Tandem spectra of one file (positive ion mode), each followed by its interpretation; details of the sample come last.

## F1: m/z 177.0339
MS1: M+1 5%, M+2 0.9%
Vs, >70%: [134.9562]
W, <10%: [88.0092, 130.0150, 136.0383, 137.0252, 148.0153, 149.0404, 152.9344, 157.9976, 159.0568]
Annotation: Reads as inorganic or metal-containing ion. A better scan would help confirm this. Retention time: 2.7 min. Energy setting: 35.

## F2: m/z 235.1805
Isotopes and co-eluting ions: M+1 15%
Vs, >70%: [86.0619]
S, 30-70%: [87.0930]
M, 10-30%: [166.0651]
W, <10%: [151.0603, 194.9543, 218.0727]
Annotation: Ion formula probably C14H23N2O+. A better scan would help confirm this. Some main peaks are unassigned, so the spectrum may be mixed. Retention time: 2.7 min. Energy setting: 35.

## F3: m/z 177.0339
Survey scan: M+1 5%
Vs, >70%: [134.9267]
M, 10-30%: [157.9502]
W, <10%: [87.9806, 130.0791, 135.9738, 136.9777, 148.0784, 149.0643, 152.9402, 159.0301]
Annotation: Reads as inorganic or metal-containing ion. Retention time: 2.7 min. Energy setting: 35.

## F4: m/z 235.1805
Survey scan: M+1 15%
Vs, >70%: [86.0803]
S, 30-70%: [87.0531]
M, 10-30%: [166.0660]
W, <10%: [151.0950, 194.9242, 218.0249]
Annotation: Ion formula probably C14H23N2O+. A better scan would help confirm this. Some main peaks are unassigned, so the spectrum may be mixed. Retention time: 2.7 min. Energy setting: 35.

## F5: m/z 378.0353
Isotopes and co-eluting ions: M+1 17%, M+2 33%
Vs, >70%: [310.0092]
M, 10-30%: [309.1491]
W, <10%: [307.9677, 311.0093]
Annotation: Reads as inorganic or metal-containing ion. A better scan would help confirm this. Retention time: 2.7 min. Energy setting: 35.

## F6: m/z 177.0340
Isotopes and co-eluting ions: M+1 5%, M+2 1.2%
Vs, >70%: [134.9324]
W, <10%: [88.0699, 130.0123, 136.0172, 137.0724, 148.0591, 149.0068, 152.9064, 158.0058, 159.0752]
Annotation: Reads as inorganic or metal-containing ion. A better scan would help confirm this. Retention time: 2.7 min. Energy setting: 35.

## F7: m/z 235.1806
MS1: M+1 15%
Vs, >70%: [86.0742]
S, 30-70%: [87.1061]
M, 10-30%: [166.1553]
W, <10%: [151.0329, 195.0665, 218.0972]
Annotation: Ion formula probably C14H23N2O+. A better scan would help confirm this. Retention time: 2.8 min. Energy setting: 35.

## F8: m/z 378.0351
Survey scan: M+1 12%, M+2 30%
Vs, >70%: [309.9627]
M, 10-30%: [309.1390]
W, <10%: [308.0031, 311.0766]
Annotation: Reads as inorganic or metal-containing ion. A better scan would help confirm this. Retention time: 2.8 min. Energy setting: 35.

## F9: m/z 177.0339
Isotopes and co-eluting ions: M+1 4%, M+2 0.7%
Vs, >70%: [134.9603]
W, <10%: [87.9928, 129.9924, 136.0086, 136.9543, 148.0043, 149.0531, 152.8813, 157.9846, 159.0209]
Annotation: Reads as inorganic or metal-containing ion. A better scan would help confirm this. Retention time: 2.8 min. Energy setting: 35.

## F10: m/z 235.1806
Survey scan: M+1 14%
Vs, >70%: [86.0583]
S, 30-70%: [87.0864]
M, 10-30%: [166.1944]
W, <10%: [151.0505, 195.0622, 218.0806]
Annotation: Ion formula probably C14H23N2O+. A better scan would help confirm this. Some main peaks are unassigned, so the spectrum may be mixed. Retention time: 2.8 min. Energy setting: 35.

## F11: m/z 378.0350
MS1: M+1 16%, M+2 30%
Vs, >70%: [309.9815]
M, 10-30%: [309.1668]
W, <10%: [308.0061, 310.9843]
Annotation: Reads as inorganic or metal-containing ion. Retention time: 2.8 min. Energy setting: 35.

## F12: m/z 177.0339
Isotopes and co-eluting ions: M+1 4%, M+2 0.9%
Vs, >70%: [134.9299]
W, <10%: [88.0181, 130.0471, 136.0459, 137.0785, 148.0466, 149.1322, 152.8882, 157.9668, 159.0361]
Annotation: Reads as inorganic or metal-containing ion. A better scan would help confirm this. Retention time: 2.8 min. Energy setting: 35.

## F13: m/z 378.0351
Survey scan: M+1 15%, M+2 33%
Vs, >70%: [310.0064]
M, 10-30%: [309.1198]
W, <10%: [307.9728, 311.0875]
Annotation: Reads as inorganic or metal-containing ion. A better scan would help confirm this. Retention time: 2.8 min. Energy setting: 35.

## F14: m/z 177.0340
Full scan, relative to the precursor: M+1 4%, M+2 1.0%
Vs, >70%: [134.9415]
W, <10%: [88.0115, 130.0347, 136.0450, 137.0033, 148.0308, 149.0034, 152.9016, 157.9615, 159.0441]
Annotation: Reads as inorganic or metal-containing ion. Retention time: 2.8 min. Energy setting: 35.

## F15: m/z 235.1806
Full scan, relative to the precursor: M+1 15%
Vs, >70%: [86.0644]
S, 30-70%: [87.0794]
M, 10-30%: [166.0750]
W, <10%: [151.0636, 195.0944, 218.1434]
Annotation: Ion formula probably C14H23N2O+. A better scan would help confirm this. Some main peaks are unassigned, so the spectrum may be mixed. Retention time: 2.8 min. Energy setting: 35.

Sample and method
Listed for the study as a whole: Jatropha curcas, blank sample
Mass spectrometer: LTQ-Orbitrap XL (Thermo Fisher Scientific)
Sample metadata: tissue: fruit; isolate: KDRI2022_SE15_JC0003; dev stage: stage 3; organism: Jatropha curcas
Dataset: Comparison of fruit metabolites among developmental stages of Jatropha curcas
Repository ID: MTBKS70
